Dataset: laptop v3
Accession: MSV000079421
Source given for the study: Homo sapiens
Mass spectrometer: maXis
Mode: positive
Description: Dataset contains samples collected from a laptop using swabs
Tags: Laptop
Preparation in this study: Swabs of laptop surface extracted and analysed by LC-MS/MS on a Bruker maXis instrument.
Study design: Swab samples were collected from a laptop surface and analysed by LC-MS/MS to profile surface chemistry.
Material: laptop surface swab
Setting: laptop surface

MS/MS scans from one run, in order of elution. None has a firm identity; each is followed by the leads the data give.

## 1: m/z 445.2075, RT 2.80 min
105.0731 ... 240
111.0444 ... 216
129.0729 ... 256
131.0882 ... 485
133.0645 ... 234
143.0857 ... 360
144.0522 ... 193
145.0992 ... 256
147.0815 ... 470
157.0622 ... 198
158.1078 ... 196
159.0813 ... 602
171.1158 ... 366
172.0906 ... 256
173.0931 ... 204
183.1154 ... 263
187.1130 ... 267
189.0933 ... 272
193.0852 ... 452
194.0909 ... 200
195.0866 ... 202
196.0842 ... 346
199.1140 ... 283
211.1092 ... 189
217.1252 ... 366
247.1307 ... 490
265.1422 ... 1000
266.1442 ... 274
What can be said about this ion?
[M+H]+ of C21H32O10; probably dihydrophaseic acid 4-O-glucoside, CC(C=CC1(O)C2(C)COC1(C)CC(OC1OC(CO)C(O)C(O)C1O)C2)=CC(=O)O or a near isomer. Some main peaks are unassigned, so the spectrum may be mixed.

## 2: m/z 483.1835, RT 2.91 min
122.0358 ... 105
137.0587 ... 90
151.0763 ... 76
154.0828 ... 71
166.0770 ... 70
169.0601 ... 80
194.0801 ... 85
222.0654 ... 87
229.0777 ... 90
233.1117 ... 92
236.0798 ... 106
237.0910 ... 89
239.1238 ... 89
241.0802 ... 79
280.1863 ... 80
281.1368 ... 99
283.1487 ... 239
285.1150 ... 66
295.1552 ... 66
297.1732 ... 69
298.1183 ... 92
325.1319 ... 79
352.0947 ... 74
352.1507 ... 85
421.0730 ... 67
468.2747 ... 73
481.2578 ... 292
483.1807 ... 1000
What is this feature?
By mass alone: 169.0601 C7H9N2O3+, 151.0763 C9H11O2+. No formula scored well. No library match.

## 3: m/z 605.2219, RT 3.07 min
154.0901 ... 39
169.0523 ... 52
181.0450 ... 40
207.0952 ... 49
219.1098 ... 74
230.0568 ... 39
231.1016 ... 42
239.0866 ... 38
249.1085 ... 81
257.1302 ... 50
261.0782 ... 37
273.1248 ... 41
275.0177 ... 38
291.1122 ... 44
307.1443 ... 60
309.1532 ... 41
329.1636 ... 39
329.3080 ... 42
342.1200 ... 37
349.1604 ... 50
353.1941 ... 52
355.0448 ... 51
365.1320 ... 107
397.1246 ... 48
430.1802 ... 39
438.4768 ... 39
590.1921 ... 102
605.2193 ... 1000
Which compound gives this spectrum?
Ion formula probably C28H38NaO13+. A better scan would help confirm this.

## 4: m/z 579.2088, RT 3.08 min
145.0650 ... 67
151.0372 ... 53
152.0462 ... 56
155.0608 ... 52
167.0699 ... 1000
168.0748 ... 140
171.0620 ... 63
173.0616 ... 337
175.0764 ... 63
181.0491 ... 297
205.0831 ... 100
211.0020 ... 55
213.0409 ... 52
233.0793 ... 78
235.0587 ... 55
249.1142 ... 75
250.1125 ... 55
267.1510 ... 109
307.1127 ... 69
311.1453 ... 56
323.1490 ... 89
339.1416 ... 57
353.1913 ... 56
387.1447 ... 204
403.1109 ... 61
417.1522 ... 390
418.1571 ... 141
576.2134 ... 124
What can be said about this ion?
Ion formula probably C28H35O13+. A better scan would help confirm this. (p = 0.87).
Annotated peaks: 145.0650: C10H9O+ | 167.0699: C9H11O3+ | 175.0764: C11H11O2+ | 181.0491: C9H9O4+ | 233.0793: C13H13O4+ | 235.0587: C12H11O5+ | 307.1127: C23H15O+ | 323.1490: C17H23O6+ | 339.1416: C17H23O7+ | 353.1913: C26H25O+ | 387.1447: C21H23O7+ (loss of C7H12O6) | 417.1522: C22H25O8+ (loss of C6H10O5)

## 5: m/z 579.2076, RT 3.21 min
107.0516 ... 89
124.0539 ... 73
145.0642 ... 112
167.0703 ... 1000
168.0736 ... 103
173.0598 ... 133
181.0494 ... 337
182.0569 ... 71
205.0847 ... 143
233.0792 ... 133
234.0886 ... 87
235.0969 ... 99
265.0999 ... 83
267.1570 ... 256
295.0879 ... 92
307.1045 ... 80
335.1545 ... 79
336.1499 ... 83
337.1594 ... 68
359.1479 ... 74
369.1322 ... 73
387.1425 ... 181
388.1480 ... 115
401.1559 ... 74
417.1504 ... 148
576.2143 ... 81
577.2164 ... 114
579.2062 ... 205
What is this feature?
Ion formula probably C28H35O13+. (p = 0.90).
Annotated peaks: 145.0642: C10H9O+ | 167.0703: C9H11O3+ | 173.0598: C11H9O2+ | 181.0494: C9H9O4+ | 205.0847: C12H13O3+ | 233.0792: C13H13O4+ | 235.0969: C13H15O4+ | 265.0999: C21H13+ | 337.1594: C25H21O+ | 359.1479: C20H23O6+ | 369.1322: C21H21O6+ | 387.1425: C21H23O7+ (loss of C7H12O6) | 579.2062: C28H35O13+ precursor

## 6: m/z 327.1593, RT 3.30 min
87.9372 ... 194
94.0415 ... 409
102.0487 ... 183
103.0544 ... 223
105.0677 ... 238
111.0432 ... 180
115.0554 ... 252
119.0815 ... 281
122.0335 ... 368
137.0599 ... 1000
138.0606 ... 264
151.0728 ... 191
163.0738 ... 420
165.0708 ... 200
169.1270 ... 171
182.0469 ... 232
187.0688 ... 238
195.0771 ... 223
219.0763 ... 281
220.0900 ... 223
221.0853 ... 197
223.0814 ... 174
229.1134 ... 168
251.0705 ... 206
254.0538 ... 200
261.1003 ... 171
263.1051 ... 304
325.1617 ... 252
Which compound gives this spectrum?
Likely formula C20H22O4 ([M+H]+, ion C20H23O4+). Some main peaks are unassigned, so the spectrum may be mixed.

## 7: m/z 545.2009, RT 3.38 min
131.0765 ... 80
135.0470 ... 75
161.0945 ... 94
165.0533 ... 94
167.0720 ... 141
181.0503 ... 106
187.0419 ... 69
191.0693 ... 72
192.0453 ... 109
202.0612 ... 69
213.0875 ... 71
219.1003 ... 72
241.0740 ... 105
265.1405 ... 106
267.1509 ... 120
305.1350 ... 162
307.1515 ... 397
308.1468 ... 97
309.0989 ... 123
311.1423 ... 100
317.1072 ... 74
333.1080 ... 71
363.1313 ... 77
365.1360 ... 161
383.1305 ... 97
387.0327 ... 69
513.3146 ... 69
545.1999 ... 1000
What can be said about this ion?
Ion formula probably C26H34NaO11+. A better scan would help confirm this. (p = 0.80).
Annotated peaks: 161.0945: C9H14NaO+ | 181.0503: C9H9O4+ | 191.0693: C11H11O3+ | 213.0875: C12H14NaO2+ | 265.1405: C13H22NaO4+ | 305.1350: C15H22NaO5+ | 307.1515: C15H24NaO5+ | 311.1423: C23H19O+ | 317.1072: C10H21O11+ | 333.1080: C19H18NaO4+ | 365.1360: C20H22NaO5+ (loss of C6H12O6) | 383.1305: C16H24NaO9+ (loss of C10H10O2) | 387.0327: C16H12NaO10+ (loss of C10H22O) | 545.1999: C26H34NaO11+ precursor

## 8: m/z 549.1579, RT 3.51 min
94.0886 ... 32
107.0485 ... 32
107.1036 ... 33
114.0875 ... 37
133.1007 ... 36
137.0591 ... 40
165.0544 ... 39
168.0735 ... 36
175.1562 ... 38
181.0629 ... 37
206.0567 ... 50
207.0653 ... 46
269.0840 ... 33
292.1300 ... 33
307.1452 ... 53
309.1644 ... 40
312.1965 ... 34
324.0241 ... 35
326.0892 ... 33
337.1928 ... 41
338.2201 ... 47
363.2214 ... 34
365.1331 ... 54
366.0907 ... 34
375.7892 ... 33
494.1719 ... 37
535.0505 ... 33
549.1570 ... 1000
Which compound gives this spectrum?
Ion formula probably C24H30NaO13+. A better scan would help confirm this.

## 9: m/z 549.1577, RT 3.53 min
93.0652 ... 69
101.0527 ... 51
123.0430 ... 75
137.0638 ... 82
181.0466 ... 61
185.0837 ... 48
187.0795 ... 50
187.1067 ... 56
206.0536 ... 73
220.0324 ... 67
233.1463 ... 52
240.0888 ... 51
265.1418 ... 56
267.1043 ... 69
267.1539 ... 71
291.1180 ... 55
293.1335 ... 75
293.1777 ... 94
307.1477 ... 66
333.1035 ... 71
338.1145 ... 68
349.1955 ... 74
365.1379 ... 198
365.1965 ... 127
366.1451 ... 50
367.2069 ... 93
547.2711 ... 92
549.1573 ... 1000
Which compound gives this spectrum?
Ion formula probably C24H30NaO13+. A better scan would help confirm this.

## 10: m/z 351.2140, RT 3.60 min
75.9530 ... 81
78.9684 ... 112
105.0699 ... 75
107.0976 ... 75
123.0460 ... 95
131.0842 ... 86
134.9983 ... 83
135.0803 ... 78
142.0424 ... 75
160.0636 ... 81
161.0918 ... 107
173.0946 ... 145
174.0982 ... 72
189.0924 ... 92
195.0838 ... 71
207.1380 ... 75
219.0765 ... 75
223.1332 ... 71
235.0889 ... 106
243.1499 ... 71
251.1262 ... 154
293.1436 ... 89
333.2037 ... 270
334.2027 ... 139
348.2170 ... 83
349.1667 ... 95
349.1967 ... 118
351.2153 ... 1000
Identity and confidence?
Precursor loses H2O to 333.2037. By mass alone: 161.0918 C6H13N2O3+, 105.0699 C8H9+. No formula scored well. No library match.

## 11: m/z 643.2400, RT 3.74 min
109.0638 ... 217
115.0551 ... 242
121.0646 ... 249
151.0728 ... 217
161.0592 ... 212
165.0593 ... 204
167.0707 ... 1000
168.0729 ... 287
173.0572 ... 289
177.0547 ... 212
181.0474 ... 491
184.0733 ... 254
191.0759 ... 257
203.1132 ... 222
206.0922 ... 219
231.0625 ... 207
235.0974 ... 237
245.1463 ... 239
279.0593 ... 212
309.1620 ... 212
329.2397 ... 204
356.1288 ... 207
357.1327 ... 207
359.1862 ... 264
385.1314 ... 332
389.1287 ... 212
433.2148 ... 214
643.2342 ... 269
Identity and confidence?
Ion formula probably C33H39O13+. A better scan would help confirm this.

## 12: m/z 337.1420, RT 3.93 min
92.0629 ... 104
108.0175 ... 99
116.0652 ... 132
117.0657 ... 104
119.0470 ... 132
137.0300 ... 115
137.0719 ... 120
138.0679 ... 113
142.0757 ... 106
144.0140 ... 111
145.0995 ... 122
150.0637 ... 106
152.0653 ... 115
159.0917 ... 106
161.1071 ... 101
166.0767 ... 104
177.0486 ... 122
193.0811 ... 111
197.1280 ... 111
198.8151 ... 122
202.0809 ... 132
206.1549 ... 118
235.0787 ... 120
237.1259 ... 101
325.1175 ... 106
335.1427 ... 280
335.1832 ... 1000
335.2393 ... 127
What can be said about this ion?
The ion is C19H22NaO4+. This ion alone may not settle the call. Some main peaks are unassigned, so the spectrum may be mixed.

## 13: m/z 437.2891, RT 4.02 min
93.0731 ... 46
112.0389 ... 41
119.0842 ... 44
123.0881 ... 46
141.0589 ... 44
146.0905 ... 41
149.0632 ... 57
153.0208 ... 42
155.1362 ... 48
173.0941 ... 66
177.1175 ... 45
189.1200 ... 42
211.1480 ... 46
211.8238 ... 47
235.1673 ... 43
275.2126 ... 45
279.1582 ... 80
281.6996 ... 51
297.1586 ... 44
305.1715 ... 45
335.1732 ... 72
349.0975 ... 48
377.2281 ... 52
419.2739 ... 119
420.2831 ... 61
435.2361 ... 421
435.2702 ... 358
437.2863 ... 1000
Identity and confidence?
Ion formula probably C25H41O6+.

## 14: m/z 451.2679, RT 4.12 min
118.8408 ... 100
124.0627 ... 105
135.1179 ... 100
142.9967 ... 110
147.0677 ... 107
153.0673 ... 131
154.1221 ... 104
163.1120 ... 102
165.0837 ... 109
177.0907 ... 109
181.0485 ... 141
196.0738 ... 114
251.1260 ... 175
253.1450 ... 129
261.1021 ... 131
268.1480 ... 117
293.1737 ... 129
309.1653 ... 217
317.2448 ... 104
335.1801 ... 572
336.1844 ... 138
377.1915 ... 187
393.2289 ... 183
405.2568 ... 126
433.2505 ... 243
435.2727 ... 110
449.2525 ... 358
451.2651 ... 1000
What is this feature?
By mass alone: 163.1120 C11H15O+, 142.9967 C5H3O5+. No formula scored well. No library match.

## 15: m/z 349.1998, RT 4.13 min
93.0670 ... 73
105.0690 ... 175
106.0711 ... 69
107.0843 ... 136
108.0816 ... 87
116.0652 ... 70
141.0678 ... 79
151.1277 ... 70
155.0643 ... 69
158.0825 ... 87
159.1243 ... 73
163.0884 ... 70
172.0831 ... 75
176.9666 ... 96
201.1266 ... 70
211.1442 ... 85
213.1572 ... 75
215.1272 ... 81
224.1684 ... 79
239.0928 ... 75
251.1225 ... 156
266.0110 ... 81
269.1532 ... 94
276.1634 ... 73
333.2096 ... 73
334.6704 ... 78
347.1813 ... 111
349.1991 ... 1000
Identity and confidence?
Ion formula probably C20H29O5+. A better scan would help confirm this.

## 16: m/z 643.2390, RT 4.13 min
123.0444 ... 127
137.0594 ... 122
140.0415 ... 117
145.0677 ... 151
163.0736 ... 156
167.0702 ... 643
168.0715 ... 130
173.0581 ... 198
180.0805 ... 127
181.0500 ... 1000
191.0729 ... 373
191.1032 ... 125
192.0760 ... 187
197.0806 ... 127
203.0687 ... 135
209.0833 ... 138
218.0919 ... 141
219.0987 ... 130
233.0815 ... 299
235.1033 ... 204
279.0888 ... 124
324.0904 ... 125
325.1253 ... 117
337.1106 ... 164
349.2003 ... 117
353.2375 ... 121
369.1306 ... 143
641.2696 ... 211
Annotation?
The ion is C33H39O13+. A better scan would help confirm this.

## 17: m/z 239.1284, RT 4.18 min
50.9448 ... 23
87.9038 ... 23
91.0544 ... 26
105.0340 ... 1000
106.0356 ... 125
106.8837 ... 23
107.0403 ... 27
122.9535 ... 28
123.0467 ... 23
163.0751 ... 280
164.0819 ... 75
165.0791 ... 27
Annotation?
Likely formula C13H18O4 ([M+H]+, ion C13H19O4+). Likely class: Benzene and substituted derivatives. A better scan would help confirm this. (p = 0.72).
Candidates for C13H18O4 [M+H]+, with the chance of each: 1-(2-hydroxypropoxy)propan-2-yl benzoate, CC(O)COCC(C)OC(=O)c1ccccc1, p=6% | 2-(2-hydroxypropoxy)propyl benzoate, CC(O)COC(C)COC(=O)c1ccccc1, p=5% | 3-(3-hydroxypropoxy)propyl benzoate, O=C(OCCCOCCCO)c1ccccc1, p=4% | not listed, p=85%
Annotated peaks: 105.0340: C7H5O+ (loss of C6H14O3) | 163.0751: C10H11O2+ (loss of C3H8O2)

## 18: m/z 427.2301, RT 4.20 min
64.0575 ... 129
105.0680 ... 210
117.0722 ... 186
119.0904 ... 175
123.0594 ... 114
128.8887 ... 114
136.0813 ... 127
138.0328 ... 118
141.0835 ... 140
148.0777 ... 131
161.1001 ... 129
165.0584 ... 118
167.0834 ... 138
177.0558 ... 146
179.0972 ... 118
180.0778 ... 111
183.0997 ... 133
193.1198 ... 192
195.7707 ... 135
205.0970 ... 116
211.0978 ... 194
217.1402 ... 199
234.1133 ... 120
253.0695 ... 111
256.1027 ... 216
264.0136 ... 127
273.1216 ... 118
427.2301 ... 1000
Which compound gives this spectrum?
Ion formula probably C20H36NaO8+. This ion alone may not settle the call. Some main peaks are unassigned, so the spectrum may be mixed.

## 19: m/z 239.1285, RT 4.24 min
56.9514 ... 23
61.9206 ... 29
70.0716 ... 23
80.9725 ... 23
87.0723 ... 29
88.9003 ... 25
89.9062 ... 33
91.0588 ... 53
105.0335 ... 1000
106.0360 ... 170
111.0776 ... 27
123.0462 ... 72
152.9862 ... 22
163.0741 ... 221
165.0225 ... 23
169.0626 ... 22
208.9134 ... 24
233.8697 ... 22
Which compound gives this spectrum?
Likely formula C13H18O4 ([M+H]+, ion C13H19O4+). A better scan would help confirm this. (p = 0.83).
Annotated peaks: 105.0335: C7H5O+ (loss of C6H14O3)
